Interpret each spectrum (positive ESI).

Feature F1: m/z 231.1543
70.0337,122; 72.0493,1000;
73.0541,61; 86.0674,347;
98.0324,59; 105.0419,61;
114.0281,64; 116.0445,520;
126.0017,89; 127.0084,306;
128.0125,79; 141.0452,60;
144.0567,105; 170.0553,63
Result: No annotation. Retention 1.2 min.

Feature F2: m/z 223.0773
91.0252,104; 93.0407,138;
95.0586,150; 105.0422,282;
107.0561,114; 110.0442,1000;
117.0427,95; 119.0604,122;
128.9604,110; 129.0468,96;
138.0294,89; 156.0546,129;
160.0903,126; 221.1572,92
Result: Unknown. Retention 3.3 min.

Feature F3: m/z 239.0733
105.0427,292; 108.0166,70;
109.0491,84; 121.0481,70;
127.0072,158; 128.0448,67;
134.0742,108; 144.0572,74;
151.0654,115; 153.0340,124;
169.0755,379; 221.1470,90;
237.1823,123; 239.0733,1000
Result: Small ions: 109.0491 C3H9O4+. Retention 2.8 min.

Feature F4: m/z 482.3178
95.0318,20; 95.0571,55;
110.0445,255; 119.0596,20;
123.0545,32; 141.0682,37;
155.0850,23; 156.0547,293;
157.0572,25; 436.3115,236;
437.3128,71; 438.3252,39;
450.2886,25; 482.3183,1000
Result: Mass differences fit CO2 to 438.3252, CH2O2 to 436.3115. Small ions: 155.0850 C12H11+, 119.0596 C7H7N2+. Retention 3.5 min.

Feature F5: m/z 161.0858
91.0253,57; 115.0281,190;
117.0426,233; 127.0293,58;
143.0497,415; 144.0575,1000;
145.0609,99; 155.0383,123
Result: Reads as calcium adduct ion (CaC6H17O2+). Retention 1.2 min.

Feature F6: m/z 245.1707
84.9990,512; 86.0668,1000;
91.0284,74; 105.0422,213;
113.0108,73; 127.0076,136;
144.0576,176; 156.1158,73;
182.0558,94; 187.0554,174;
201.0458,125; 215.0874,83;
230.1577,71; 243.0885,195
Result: Unassigned. Retention 2.0 min.

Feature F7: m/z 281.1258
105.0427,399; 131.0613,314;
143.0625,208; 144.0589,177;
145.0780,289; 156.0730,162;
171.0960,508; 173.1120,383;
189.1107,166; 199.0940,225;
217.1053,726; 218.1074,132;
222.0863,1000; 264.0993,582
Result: Ion formula probably C12H17N4O4+. This scan alone may not settle the call. Retention 2.9 min.

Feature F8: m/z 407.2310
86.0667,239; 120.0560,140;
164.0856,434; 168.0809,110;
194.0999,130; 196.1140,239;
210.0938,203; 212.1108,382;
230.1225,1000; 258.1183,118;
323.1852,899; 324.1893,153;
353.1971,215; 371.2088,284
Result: Mass differences fit 2 H2O to 371.2088, 3 H2O to 353.1971. Retention 2.4 min.

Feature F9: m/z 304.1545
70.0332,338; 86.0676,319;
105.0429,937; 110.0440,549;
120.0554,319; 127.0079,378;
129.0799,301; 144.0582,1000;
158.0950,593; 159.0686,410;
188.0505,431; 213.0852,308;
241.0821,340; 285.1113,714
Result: Mass differences fit C6H10O4 to 158.0950. Small ions: 120.0554 C6H6N3+. Retention 2.5 min.

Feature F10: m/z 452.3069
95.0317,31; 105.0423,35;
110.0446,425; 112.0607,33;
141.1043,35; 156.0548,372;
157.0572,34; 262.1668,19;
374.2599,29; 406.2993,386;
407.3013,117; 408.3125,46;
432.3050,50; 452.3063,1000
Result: Mass differences fit CH2O2 to 406.2993. Small ions: 156.0548 C9H6N3+. Retention 3.7 min.

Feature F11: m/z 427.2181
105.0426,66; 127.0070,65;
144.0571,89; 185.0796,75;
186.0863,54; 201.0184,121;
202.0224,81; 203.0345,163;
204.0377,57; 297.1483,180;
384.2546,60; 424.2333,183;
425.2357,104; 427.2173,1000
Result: Unassigned. Retention 3.7 min.

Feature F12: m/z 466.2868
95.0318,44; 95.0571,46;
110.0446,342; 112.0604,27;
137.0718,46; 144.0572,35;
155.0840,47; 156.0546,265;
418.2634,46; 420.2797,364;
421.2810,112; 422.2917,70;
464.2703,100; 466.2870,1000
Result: Mass differences fit CH2O2 to 420.2797. Retention 3.4 min.

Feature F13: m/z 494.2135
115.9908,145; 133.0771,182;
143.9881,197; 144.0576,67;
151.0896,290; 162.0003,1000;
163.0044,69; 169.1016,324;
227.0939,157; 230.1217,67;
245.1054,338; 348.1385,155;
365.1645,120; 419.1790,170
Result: Mass differences fit C2H5NO2 to 419.1790. Small ions: 169.1016 C13H13+. Retention 2.7 min.

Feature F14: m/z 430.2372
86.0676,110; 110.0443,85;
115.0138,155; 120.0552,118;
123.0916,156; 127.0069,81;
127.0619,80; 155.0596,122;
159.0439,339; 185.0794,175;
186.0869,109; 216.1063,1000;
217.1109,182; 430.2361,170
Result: Small ions: 123.0916 C7H11N2+, 120.0552 C6H6N3+. Retention 3.0 min.

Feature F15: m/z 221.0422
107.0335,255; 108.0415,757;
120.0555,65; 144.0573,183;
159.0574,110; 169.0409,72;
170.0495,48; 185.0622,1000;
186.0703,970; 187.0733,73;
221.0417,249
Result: Small ions: 107.0335 C3H7O4+. Retention 1.0 min.

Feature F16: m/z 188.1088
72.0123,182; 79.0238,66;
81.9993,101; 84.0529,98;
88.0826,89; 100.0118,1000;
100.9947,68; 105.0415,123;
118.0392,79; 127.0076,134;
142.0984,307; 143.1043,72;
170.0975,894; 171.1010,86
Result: Ion formula probably C12H14NO+. Much of the strong signal is not assigned to this ion. Retention 2.9 min.

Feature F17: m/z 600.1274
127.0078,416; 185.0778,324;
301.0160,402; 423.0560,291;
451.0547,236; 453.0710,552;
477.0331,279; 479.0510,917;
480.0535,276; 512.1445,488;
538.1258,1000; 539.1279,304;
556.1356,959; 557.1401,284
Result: Mass differences fit CO2 to 556.1356. Retention 2.5 min.

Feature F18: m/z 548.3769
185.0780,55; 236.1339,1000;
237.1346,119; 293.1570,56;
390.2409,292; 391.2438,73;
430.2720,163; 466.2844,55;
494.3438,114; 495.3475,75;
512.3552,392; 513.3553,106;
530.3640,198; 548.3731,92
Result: Mass differences fit H2O to 530.3640, 2 H2O to 512.3552, 3 H2O to 494.3438. Retention 3.5 min.

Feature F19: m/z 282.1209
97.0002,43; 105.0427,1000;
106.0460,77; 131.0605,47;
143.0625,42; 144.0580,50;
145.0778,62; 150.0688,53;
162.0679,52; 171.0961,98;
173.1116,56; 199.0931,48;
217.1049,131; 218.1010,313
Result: No annotation. Retention 2.9 min.

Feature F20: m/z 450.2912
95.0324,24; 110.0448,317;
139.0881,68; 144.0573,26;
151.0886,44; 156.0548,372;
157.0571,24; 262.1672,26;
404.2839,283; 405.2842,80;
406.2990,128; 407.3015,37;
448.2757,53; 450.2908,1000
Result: Mass differences fit CO2 to 406.2990, CH2O2 to 404.2839. Small ions: 156.0548 C9H6N3+. Retention 3.6 min.

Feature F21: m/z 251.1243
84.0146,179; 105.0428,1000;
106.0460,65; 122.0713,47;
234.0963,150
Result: Candidate ion formulas, none certain: C9H19N2O6+ (52% of fragment height). Mass differences fit NH3 to 234.0963. Retention 2.2 min.

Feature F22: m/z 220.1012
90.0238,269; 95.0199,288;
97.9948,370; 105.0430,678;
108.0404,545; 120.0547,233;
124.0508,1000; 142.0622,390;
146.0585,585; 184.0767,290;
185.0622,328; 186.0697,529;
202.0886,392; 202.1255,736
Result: No confident match or formula. Retention 0.7 min.

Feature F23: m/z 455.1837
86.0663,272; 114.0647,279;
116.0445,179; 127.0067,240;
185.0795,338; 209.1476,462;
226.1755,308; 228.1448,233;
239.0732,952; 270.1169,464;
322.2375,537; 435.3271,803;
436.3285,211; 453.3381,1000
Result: Unassigned. Retention 2.8 min.

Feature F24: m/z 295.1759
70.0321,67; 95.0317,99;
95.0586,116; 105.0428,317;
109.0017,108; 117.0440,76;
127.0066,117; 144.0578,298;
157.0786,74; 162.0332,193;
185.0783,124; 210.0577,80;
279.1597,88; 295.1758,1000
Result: Small ions: 117.0440 C7H5N2+. Retention 3.0 min.

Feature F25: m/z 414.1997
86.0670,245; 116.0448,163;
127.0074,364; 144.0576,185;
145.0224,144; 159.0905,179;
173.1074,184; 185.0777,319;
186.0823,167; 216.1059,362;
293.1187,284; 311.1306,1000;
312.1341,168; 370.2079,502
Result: Mass differences fit CO2 to 370.2079. Small ions: 173.1074 C11H13N2+. Retention 2.7 min.

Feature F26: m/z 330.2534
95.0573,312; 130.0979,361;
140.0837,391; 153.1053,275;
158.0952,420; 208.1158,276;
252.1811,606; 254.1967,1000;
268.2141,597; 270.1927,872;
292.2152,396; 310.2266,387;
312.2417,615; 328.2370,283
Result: Mass differences fit H2O to 312.2417. Retention 3.2 min.

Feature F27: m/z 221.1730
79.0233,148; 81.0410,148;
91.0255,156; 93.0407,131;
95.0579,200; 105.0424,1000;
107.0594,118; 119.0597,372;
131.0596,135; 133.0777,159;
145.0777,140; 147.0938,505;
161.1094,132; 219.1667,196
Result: Unassigned. Retention 3.5 min.

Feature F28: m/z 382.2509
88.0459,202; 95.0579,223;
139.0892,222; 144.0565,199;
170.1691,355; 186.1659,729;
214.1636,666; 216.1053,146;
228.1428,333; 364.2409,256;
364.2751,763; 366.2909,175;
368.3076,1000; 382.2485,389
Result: Mass differences fit H2O to 364.2409. Retention 3.7 min.

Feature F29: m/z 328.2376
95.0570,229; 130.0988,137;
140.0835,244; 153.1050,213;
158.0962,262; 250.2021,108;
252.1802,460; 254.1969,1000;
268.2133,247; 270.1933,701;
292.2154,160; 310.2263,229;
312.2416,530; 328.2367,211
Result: Mass differences fit H2O to 310.2263, 2 H2O to 292.2154. Small ions: 158.0962 C11H12N+. Retention 3.2 min.

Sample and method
Sample origin: Boletus fibrillosus
Acquired on: impact HD
Setting: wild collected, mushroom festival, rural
Material: mushroom fruiting body tissue
Extract: methanol
Dataset: Mount Pisgah Mushrooms 2019 Samples
